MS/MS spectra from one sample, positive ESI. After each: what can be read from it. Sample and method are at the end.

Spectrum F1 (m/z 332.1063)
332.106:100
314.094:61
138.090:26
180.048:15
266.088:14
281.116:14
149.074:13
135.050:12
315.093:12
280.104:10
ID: Ion formula probably C16H18N3O3S+. Observed at 2.9 min.

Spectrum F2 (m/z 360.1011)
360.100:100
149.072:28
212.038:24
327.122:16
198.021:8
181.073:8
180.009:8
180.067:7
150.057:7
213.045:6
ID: Composition C17H18N3O4S+; not identified further. Observed at 3.0 min.
Fragment ions: m/z 180.067 C12H8N2+•; m/z 181.073 C9H11NO3+•; m/z 198.021 C8H8NO3S+; m/z 212.038 C9H10NO3S+; m/z 327.122 C17H17N3O4+•; m/z 360.100 C17H18N3O4S+ (precursor)

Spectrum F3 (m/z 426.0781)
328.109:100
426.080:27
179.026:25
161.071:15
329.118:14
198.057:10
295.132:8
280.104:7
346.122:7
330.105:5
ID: Likely formula C17H19N3O6S2 ([M+H]+, ion C17H20N3O6S2+). Observed at 3.1 min.

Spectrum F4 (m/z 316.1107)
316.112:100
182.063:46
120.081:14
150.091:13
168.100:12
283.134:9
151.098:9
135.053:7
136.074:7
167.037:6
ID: Tentatively 5-O-Desmethyl Omeprazole Sulfide, COc1c(C)cnc(CSc2nc3ccc(O)cc3[nH]2)c1C (C16H17N3O2S, [M+H]+). This scan alone may not settle the call. Observed at 3.1 min.
Fragment ions: m/z 120.081 C8H10N+; m/z 150.091 C9H12NO+; m/z 182.063 C9H12NOS+; m/z 316.112 C16H18N3O2S+ (precursor)
Possible structures for C16H17N3O2S [M+H]+ (probability): 5-O-Desmethyl Omeprazole Sulfide, COc1c(C)cnc(CSc2nc3ccc(O)cc3[nH]2)c1C, p=65%; none of these, p=35%

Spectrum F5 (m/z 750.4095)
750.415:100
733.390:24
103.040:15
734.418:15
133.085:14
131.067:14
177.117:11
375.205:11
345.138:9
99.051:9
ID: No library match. No confident formula. Observed at 3.3 min.

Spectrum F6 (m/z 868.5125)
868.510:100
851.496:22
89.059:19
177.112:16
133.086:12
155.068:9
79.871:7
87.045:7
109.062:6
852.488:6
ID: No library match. No confident formula. Low-mass fragments fit 133.086 C6H13O3+, 89.059 C4H9O2+, 87.045 C4H7O2+. Observed at 3.4 min.

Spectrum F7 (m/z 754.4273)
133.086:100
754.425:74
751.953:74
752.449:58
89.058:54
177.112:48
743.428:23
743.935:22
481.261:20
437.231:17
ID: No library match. No confident formula. Low-mass fragments fit 133.086 C6H13O3+. Observed at 3.7 min.

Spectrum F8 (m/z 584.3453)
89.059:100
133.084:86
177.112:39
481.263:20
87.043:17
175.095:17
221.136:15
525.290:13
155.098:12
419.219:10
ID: Ion formula probably C30H50NO10+. This spectrum alone may not be enough to confirm it. Observed at 3.8 min.

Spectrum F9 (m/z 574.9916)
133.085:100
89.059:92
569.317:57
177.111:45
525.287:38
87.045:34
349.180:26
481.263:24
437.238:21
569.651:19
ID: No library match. No confident formula. Low-mass fragments fit 89.059 C4H9O2+. Observed at 3.8 min.

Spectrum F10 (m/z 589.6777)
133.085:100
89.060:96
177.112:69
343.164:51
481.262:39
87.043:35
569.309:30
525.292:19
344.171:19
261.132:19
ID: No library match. No confident formula. Low-mass fragments fit 89.060 C4H9O2+, 87.043 C4H7O2+. Observed at 3.9 min.

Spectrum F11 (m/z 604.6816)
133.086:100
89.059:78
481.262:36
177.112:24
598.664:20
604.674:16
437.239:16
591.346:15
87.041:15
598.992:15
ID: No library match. No confident formula. Low-mass fragments fit 133.086 C6H13O3+, 89.059 C4H9O2+. Observed at 3.9 min.

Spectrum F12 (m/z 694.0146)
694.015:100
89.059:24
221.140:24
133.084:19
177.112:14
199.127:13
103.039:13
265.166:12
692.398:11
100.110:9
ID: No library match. No confident formula. Low-mass fragments fit 103.039 C4H7O3+, 89.059 C4H9O2+. Observed at 3.9 min.

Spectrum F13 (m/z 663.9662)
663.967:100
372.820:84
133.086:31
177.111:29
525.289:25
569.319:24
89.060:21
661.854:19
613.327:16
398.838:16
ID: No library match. No confident formula. Low-mass fragments fit 133.086 C6H13O3+, 89.060 C4H9O2+. Observed at 4.0 min.

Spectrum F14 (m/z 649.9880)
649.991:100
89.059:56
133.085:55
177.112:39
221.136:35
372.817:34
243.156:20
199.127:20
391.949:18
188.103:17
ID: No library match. No confident formula. Low-mass fragments fit 89.059 C4H9O2+. Observed at 4.1 min.

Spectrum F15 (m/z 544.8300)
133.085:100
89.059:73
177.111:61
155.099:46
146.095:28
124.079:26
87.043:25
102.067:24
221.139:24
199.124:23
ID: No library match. No confident formula. Low-mass fragments fit 146.095 C10H12N+, 89.059 C4H9O2+. Observed at 4.2 min.

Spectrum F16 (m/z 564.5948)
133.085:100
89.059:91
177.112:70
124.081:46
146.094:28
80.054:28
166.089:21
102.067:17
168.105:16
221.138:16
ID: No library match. No confident formula. Low-mass fragments fit 89.059 C4H9O2+. Observed at 4.2 min.

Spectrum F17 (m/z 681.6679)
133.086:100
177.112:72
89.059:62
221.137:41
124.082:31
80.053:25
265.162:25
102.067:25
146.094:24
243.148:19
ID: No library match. No confident formula. Low-mass fragments fit 89.059 C4H9O2+. Observed at 4.4 min.

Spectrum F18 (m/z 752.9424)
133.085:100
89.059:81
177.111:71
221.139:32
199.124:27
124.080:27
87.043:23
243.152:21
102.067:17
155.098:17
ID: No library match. No confident formula. Low-mass fragments fit 89.059 C4H9O2+. Observed at 4.4 min.

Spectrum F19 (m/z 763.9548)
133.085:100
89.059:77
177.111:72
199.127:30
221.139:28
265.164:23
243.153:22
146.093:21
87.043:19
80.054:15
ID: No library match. No confident formula. Low-mass fragments fit 89.059 C4H9O2+, 87.043 C4H7O2+. Observed at 4.4 min.

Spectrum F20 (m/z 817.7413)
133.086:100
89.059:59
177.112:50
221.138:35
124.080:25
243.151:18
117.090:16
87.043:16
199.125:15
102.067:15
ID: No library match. No confident formula. Low-mass fragments fit 89.059 C4H9O2+, 87.043 C4H7O2+. Observed at 4.5 min.

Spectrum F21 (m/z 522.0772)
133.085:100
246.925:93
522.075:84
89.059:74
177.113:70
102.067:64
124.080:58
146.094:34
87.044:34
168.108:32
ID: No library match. No confident formula. Low-mass fragments fit 89.059 C4H9O2+, 87.044 C4H7O2+. Observed at 4.5 min.

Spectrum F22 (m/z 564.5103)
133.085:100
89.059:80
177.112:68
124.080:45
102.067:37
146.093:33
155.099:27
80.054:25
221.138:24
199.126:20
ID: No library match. No confident formula. Low-mass fragments fit 89.059 C4H9O2+. Observed at 4.5 min.

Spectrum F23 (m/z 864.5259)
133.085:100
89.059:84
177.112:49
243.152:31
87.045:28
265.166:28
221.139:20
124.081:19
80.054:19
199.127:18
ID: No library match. No confident formula. Low-mass fragments fit 89.059 C4H9O2+, 87.045 C4H7O2+. Observed at 4.5 min.

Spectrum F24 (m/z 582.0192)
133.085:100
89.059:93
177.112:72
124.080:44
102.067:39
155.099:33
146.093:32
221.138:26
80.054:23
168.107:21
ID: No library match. No confident formula. Low-mass fragments fit 89.059 C4H9O2+. Observed at 4.5 min.

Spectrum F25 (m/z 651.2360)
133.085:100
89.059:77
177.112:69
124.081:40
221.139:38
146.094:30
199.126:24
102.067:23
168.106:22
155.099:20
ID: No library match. No confident formula. Low-mass fragments fit 89.059 C4H9O2+. Observed at 4.6 min.

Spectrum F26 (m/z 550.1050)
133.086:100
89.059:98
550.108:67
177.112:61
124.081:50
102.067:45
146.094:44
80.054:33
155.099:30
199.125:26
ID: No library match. No confident formula. Low-mass fragments fit 89.059 C4H9O2+. Observed at 4.6 min.

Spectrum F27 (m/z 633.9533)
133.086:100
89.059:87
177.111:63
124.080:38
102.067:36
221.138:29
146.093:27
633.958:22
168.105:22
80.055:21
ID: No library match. No confident formula. Low-mass fragments fit 89.059 C4H9O2+. Observed at 4.6 min.

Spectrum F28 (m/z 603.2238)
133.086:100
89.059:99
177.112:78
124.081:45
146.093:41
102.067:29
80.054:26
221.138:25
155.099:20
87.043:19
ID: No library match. No confident formula. Low-mass fragments fit 89.059 C4H9O2+, 87.043 C4H7O2+. Observed at 4.6 min.

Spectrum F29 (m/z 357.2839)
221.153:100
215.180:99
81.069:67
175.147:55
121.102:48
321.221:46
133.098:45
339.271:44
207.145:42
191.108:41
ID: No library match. Ranked ion formulas (unconfirmed): C18H37N4O3+ (42% of fragment height). Low-mass fragments fit 121.102 C9H13+, 81.069 C6H9+. Observed at 4.6 min.

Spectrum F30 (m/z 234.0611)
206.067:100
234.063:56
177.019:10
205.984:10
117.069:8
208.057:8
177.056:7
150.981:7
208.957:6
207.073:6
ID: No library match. Ranked ion formulas (unconfirmed): C8H12NO7+ (37% of fragment height); C9H16NO2S2+ (45% of fragment height). Precursor loses CO to 206.067. Observed at 4.7 min.

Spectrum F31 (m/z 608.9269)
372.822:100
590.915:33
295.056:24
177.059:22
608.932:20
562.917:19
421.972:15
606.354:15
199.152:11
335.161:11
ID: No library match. No confident formula. Precursor loses H2O to 590.915. Observed at 5.0 min.

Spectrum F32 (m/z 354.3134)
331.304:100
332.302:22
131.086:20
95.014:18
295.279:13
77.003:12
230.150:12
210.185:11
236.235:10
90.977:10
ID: Ion formula probably C23H41NNa+. Another ion of the same compound would help confirm this. Some main peaks are unassigned, so the spectrum may be mixed. Observed at 6.7 min.

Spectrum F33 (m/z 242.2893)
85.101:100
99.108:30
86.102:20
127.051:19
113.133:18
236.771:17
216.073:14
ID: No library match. No confident formula. Observed at 7.1 min.

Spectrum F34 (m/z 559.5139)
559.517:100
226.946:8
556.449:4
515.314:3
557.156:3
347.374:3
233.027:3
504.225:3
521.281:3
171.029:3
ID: Ion formula probably C34H68N2NaO2+. Another ion of the same compound would help confirm this. Observed at 10.5 min.

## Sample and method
Species: Homo sapiens
Acquired on: maXis impact HD
Material: stool (fecal swab)
Method: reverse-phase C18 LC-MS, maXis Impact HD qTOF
Extract: 90% ethanol-water
Title: American Gut Phase 1 - Metabolomics
Repository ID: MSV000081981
